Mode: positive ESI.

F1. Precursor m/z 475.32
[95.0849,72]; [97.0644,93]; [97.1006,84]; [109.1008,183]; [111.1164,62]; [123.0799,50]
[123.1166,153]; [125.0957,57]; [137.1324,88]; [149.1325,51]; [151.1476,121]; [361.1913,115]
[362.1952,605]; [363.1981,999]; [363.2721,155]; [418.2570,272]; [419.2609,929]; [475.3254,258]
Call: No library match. No formula scored well. Fragments with one fitting formula: 151.1476 C11H19+, 123.1166 C9H15+, 109.1008 C8H13+. tR 2125 s.

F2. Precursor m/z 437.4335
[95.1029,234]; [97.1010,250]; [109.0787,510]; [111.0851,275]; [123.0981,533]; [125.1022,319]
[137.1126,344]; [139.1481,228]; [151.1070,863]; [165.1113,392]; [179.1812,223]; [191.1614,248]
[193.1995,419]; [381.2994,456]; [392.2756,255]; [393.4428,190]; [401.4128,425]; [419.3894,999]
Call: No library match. No formula scored well. Fragments with one fitting formula: 151.1070 C5H15N2O3+, 139.1481 C10H19+, 97.1010 C7H13+. tR 2471 s.

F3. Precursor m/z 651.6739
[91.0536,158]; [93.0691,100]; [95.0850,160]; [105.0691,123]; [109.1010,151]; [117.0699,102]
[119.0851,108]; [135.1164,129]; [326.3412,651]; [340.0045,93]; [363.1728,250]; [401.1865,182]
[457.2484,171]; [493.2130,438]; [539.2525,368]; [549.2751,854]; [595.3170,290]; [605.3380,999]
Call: The ion at 326.3412 would be the monomer if this is a proton-bound dimer. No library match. No formula scored well. Fragments with one fitting formula: 109.1010 C8H13+, 95.0850 C7H11+, 91.0536 C7H7+. tR 2464 s.

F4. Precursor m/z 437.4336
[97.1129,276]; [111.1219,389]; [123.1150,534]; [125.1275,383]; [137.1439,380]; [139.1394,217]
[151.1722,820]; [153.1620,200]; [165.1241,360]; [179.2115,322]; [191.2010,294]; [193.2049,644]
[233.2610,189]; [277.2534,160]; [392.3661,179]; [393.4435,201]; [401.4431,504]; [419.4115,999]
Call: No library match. No formula scored well. tR 2278 s.

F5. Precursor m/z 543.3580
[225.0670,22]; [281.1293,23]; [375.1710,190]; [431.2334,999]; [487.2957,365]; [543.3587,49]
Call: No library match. No formula scored well. tR 2347 s.

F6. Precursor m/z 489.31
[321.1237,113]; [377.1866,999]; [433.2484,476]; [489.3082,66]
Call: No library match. No formula scored well. tR 2333 s.

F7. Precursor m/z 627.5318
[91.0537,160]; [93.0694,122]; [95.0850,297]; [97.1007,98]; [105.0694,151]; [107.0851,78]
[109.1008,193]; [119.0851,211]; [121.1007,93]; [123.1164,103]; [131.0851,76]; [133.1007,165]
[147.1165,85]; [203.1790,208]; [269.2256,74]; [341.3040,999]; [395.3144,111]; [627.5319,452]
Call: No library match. No formula scored well. Fragments with one fitting formula: 119.0851 C9H11+, 109.1008 C8H13+, 95.0850 C7H11+. tR 2295 s.

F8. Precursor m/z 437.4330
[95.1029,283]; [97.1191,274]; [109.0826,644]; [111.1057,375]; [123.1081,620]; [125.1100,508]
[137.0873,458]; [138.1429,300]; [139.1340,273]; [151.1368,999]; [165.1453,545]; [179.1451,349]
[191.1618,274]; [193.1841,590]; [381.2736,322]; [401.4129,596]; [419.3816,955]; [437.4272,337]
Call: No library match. No formula scored well. tR 2404 s.

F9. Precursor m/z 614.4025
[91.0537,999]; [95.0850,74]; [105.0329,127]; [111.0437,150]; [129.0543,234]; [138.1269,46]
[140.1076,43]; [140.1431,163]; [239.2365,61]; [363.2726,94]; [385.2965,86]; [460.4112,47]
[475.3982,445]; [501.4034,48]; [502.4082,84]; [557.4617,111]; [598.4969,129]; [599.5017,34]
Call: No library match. No formula scored well. Fragments with one fitting formula: 140.1431 C9H18N+, 129.0543 C6H9O3+, 91.0537 C7H7+. tR 2146 s.

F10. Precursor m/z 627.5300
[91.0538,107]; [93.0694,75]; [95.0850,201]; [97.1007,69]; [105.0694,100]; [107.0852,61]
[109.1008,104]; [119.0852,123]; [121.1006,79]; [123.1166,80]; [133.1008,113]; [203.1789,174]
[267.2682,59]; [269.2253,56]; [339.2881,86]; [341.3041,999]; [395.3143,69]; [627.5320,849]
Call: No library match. No formula scored well. Fragments with one fitting formula: 133.1008 C10H13+, 119.0852 C9H11+, 95.0850 C7H11+. tR 2173 s.

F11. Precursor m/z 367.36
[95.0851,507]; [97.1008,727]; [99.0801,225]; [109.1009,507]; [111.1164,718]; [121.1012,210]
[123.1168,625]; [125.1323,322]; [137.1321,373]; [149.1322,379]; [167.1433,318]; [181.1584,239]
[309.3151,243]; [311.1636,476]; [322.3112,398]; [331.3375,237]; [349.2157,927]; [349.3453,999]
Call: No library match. No formula scored well. Fragments with one fitting formula: 123.1168 C9H15+, 111.1164 C8H15+, 97.1008 C7H13+. tR 2445 s.

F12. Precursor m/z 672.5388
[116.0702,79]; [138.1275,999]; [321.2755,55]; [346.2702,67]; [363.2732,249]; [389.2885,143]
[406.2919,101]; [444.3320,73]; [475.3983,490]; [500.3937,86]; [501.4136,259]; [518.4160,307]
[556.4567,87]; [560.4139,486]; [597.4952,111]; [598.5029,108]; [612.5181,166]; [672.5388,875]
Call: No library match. No formula scored well. Fragments with one fitting formula: 138.1275 C9H16N+, 116.0702 C5H10NO2+. tR 2352 s.

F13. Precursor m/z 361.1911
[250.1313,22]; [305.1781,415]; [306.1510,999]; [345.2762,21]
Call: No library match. No formula scored well. tR 2190 s.

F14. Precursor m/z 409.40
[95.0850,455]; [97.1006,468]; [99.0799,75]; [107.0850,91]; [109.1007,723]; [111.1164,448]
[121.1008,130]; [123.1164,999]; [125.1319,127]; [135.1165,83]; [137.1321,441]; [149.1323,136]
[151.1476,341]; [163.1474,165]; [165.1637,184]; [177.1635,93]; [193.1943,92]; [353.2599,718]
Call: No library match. No formula scored well. Fragments with one fitting formula: 123.1164 C9H15+, 109.1007 C8H13+, 97.1006 C7H13+. tR 2068 s.

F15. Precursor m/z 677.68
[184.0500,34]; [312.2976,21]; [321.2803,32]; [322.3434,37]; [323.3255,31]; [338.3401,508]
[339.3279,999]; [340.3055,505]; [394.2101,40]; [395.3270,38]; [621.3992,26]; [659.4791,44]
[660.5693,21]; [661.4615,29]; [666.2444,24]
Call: Ion formula probably C44H87N2O2+. The selected precursor is its M+2 isotope peak. tR 2331 s.

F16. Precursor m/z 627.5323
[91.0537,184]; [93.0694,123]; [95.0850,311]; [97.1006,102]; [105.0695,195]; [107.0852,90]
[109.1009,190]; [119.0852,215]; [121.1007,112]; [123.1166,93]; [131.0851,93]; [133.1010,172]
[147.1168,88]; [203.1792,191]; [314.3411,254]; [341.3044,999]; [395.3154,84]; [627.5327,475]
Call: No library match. No formula scored well. Fragments with one fitting formula: 119.0852 C9H11+, 105.0695 C8H9+, 95.0850 C7H11+. tR 2356 s.

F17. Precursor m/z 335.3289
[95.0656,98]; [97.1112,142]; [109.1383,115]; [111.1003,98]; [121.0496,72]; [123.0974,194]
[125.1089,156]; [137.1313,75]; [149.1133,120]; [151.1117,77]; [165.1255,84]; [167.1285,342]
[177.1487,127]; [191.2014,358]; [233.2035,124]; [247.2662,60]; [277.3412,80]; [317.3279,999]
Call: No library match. No formula scored well. Fragments with one fitting formula: 151.1117 C10H15O+. tR 2130 s.

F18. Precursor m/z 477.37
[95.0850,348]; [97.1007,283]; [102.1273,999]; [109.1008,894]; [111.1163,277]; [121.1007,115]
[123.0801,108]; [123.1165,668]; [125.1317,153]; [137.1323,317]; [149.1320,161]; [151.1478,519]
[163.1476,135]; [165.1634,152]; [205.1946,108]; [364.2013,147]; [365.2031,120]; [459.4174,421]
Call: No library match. No formula scored well. Fragments with one fitting formula: 123.1165 C9H15+, 109.1008 C8H13+, 102.1273 C6H16N+. tR 2218 s.

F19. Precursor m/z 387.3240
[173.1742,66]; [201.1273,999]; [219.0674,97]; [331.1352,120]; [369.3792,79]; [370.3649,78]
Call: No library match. No formula scored well. tR 2312 s.

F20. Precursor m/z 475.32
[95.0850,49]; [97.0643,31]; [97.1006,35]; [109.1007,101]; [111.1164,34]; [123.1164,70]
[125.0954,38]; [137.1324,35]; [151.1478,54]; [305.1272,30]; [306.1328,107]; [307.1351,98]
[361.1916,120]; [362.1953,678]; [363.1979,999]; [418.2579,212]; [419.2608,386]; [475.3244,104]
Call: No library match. No formula scored well. Fragments with one fitting formula: 151.1478 C11H19+, 123.1164 C9H15+, 109.1007 C8H13+. tR 2193 s.

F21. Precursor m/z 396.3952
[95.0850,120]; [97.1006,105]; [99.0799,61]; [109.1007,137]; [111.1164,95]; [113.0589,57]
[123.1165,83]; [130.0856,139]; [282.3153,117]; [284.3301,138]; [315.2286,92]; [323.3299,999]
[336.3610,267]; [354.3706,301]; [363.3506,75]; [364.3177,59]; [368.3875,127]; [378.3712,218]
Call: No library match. No formula scored well. Fragments with one fitting formula: 109.1007 C8H13+, 97.1006 C7H13+, 95.0850 C7H11+. tR 2297 s.

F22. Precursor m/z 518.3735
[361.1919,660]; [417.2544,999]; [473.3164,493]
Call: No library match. No formula scored well. tR 2247 s.

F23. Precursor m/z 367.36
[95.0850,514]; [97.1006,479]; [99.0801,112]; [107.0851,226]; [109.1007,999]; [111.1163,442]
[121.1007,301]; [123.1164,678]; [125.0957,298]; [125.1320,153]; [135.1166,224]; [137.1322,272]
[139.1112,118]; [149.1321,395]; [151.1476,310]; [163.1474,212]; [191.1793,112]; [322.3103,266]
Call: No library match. No formula scored well. Fragments with one fitting formula: 123.1164 C9H15+, 109.1007 C8H13+, 95.0850 C7H11+. tR 2223 s.

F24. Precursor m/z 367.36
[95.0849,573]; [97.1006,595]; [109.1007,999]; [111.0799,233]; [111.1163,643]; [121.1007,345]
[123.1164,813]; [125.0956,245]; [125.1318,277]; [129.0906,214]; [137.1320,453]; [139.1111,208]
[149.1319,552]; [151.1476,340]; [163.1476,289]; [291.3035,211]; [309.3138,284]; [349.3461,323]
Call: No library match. No formula scored well. Fragments with one fitting formula: 123.1164 C9H15+, 111.1163 C8H15+, 109.1007 C8H13+. tR 2142 s.

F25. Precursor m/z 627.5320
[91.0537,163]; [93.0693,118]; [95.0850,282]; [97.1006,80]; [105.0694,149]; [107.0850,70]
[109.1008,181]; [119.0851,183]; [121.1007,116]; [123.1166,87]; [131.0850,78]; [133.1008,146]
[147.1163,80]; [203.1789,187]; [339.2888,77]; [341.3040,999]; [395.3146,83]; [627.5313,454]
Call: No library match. No formula scored well. Fragments with one fitting formula: 119.0851 C9H11+, 109.1008 C8H13+, 95.0850 C7H11+. tR 2232 s.

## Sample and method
Sample origin: Homo sapiens
Mass spectrometer: LTQ Orbitrap Velos
Treatment: mock infection
Method: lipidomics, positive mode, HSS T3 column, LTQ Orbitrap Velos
Time: 36 h
Extract: MPLEx chloroform phase (lipids)
Material: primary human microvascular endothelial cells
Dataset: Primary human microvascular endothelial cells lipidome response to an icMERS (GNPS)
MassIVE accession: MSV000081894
